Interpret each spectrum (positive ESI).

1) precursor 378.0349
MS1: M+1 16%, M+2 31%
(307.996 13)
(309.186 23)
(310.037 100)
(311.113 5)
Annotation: Likely inorganic or metal-containing ion. This scan alone may not settle the call. Retention time: 40.8 min. Collision energy 35.

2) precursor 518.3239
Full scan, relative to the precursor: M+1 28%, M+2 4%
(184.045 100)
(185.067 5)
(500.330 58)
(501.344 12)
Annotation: The ion is C26H49NO7P+. This scan alone may not settle the call. Retention time: 40.8 min. Collision energy 35.

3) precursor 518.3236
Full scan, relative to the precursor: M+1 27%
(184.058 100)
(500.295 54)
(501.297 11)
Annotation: The ion is C26H49NO7P+. This scan alone may not settle the call. Retention time: 40.8 min. Collision energy 35.

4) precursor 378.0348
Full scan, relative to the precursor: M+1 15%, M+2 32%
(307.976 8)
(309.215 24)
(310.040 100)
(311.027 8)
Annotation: Likely inorganic or metal-containing ion. This scan alone may not settle the call. Retention time: 40.8 min. Collision energy 35.

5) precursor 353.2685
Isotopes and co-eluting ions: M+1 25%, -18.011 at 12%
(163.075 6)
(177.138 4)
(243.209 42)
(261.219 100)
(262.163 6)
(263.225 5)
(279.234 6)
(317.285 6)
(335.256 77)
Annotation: Neutral losses: H2O to 335.256. Likely formula C21H36O4 ([M+H]+, ion C21H37O4+). Class: Glycerolipids. Retention time: 40.8 min. Collision energy 35.

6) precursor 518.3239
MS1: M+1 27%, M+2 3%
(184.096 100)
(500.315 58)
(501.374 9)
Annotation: Neutral losses: H2O to 500.315. Tentatively the lipid LPC 18:3 (C26H48NO7P, [M+H]+). This scan alone may not settle the call. Retention time: 40.8 min. Collision energy 35.

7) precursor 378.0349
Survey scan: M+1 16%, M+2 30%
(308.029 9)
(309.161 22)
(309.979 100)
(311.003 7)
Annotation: Likely inorganic or metal-containing ion. This scan alone may not settle the call. Retention time: 40.8 min. Collision energy 35.

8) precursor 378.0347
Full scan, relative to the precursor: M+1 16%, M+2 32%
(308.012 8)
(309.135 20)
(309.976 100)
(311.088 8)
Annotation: Likely inorganic or metal-containing ion. This scan alone may not settle the call. Retention time: 40.9 min. Collision energy 35.

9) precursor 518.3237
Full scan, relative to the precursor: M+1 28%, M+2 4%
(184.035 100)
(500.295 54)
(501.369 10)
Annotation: The ion is C26H49NO7P+. This scan alone may not settle the call. Much of the strong signal is not assigned to this ion. Retention time: 40.9 min. Collision energy 35.

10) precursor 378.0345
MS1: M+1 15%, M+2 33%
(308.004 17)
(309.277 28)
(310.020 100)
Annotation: Likely inorganic or metal-containing ion. This scan alone may not settle the call. Retention time: 40.9 min. Collision energy 35.

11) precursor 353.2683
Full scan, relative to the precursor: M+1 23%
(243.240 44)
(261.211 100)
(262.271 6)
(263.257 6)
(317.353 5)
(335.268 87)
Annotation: The ion is C21H37O4+. This scan alone may not settle the call. Much of the strong signal is not assigned to this ion. Retention time: 40.9 min. Collision energy 35.

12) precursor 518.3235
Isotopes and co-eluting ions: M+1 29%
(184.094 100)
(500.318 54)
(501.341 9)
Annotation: Best ion formula, uncertain: C26H49NO7P+. This scan alone may not settle the call. Retention time: 40.9 min. Collision energy 35.

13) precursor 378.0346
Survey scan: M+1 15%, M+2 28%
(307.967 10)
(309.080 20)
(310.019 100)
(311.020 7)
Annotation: Likely inorganic or metal-containing ion. This scan alone may not settle the call. Retention time: 40.9 min. Collision energy 35.

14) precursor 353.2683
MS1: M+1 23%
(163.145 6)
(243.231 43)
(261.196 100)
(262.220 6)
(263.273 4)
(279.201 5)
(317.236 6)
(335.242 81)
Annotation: The ion is C21H37O4+. This scan alone may not settle the call. Much of the strong signal is not assigned to this ion. Retention time: 40.9 min. Collision energy 35.

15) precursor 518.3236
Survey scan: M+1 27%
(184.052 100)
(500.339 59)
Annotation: Tentatively the lipid LPC 18:3 (C26H48NO7P, [M+H]+). This scan alone may not settle the call. Retention time: 40.9 min. Collision energy 35.

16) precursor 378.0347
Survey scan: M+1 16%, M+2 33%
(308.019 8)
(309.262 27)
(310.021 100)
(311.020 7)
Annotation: Likely inorganic or metal-containing ion. This scan alone may not settle the call. Retention time: 41.0 min. Collision energy 35.

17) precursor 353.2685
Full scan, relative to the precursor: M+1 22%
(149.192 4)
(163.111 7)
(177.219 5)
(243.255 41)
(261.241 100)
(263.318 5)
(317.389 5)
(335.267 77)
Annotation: The ion is C21H37O4+. This scan alone may not settle the call. Much of the strong signal is not assigned to this ion. Retention time: 41.0 min. Collision energy 35.

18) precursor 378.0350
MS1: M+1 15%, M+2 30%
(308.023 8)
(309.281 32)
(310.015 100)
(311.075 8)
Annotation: Likely inorganic or metal-containing ion. This scan alone may not settle the call. Retention time: 41.0 min. Collision energy 35.

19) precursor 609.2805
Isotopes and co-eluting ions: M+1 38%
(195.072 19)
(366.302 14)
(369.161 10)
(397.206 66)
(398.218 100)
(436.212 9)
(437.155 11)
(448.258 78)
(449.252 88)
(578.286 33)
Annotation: Tentatively Reserpine, COC(=O)C1C2CC3c4[nH]c5cc(OC)ccc5c4CCN3CC2CC(OC(=O)c2cc(OC)c(OC)c(OC)c2)C1OC (C33H40N2O9, [M+H]+). This scan alone may not settle the call. Retention time: 41.0 min. Collision energy 35.
Chance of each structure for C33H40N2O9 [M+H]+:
- Reserpine, COC(=O)C1C2CC3c4[nH]c5cc(OC)ccc5c4CCN3CC2CC(OC(=O)c2cc(OC)c(OC)c(OC)c2)C1OC, p=0.52
- Methoserpidine, COC(=O)C1C2CC3c4[nH]c5ccc(OC)cc5c4CCN3CC2CC(OC(=O)c2cc(OC)c(OC)c(OC)c2)C1OC, p=0.10
- something else, p=0.38

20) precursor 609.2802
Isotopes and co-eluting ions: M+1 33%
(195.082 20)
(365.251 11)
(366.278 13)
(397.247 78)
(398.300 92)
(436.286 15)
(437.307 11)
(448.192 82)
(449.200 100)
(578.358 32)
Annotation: Tentatively Reserpine, COC(=O)C1C2CC3c4[nH]c5cc(OC)ccc5c4CCN3CC2CC(OC(=O)c2cc(OC)c(OC)c(OC)c2)C1OC (C33H40N2O9, [M+H]+). This scan alone may not settle the call. Retention time: 41.0 min. Collision energy 35.
Chance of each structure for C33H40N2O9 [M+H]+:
- Reserpine, COC(=O)C1C2CC3c4[nH]c5cc(OC)ccc5c4CCN3CC2CC(OC(=O)c2cc(OC)c(OC)c(OC)c2)C1OC, p=0.52
- Methoserpidine, COC(=O)C1C2CC3c4[nH]c5ccc(OC)cc5c4CCN3CC2CC(OC(=O)c2cc(OC)c(OC)c(OC)c2)C1OC, p=0.10
- something else, p=0.38

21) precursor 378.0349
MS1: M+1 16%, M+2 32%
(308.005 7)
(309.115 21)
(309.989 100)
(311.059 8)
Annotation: Likely inorganic or metal-containing ion. This scan alone may not settle the call. Retention time: 41.0 min. Collision energy 35.

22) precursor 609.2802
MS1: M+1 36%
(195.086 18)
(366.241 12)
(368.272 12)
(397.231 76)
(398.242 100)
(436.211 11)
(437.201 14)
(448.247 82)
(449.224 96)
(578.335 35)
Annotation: Tentatively Reserpine, COC(=O)C1C2CC3c4[nH]c5cc(OC)ccc5c4CCN3CC2CC(OC(=O)c2cc(OC)c(OC)c(OC)c2)C1OC (C33H40N2O9, [M+H]+). This scan alone may not settle the call. Retention time: 41.1 min. Collision energy 35.
Chance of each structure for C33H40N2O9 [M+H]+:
- Reserpine, COC(=O)C1C2CC3c4[nH]c5cc(OC)ccc5c4CCN3CC2CC(OC(=O)c2cc(OC)c(OC)c(OC)c2)C1OC, p=0.52
- Methoserpidine, COC(=O)C1C2CC3c4[nH]c5ccc(OC)cc5c4CCN3CC2CC(OC(=O)c2cc(OC)c(OC)c(OC)c2)C1OC, p=0.10
- something else, p=0.38

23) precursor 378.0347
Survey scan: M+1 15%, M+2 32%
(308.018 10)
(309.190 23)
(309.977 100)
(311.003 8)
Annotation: Likely inorganic or metal-containing ion. Retention time: 41.1 min. Collision energy 35.

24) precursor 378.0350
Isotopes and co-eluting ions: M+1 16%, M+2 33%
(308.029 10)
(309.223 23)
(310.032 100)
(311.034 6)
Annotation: Likely inorganic or metal-containing ion. This scan alone may not settle the call. Retention time: 41.1 min. Collision energy 35.

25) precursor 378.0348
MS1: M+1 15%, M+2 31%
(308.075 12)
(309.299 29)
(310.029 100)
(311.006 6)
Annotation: Likely inorganic or metal-containing ion. This scan alone may not settle the call. Retention time: 41.1 min. Collision energy 35.

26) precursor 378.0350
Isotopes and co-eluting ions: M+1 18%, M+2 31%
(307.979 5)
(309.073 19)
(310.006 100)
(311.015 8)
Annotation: Likely inorganic or metal-containing ion. This scan alone may not settle the call. Retention time: 41.2 min. Collision energy 35.

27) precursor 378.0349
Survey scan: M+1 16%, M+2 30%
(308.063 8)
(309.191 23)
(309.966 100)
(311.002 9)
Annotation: Likely inorganic or metal-containing ion. This scan alone may not settle the call. Retention time: 41.2 min. Collision energy 35.

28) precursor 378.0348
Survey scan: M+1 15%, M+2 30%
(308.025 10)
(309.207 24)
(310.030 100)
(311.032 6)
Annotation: Likely inorganic or metal-containing ion. This scan alone may not settle the call. Retention time: 41.3 min. Collision energy 35.

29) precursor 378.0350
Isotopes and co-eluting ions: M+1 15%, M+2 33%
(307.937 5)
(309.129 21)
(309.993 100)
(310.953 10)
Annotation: Likely inorganic or metal-containing ion. This scan alone may not settle the call. Retention time: 41.4 min. Collision energy 35.

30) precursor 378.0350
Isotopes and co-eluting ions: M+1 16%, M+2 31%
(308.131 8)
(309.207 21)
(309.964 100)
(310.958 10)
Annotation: Likely inorganic or metal-containing ion. Retention time: 41.4 min. Collision energy 35.

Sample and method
Listed for the study as a whole: Jatropha curcas, blank sample
Mass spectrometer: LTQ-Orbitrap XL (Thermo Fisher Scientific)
Run details: isolate: KDRI2022_SE15_JC0002; organism: Jatropha curcas; tissue: fruit; dev stage: stage 2
Title: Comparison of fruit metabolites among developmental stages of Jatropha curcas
